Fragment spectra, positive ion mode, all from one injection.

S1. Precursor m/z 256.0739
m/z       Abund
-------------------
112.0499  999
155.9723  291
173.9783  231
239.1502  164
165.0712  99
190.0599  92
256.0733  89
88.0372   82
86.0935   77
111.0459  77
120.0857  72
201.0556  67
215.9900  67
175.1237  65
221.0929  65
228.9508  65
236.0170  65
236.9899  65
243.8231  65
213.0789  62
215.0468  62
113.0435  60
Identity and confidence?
No confident formula. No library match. RT = 193 s

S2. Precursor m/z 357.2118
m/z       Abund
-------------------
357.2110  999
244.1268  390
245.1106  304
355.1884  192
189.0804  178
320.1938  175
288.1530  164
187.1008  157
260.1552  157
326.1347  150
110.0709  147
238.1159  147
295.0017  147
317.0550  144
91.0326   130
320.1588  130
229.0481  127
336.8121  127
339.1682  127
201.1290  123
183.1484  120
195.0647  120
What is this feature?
Tentative composition C16H29N4O5+. This spectrum alone may not be enough to confirm it. RT = 195 s

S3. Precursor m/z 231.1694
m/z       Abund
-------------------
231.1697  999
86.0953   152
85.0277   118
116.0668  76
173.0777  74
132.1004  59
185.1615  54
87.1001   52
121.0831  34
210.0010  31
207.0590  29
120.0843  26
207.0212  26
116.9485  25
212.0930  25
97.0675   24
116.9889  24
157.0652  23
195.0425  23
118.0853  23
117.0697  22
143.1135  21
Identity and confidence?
Ion C11H23N2O3+, likely [M+H]+ of C11H22N2O3; structure open. RT = 195 s

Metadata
Organism: Mus musculus
MS platform: maXis
Sample metadata: health: autism spectrum disorder model
Project: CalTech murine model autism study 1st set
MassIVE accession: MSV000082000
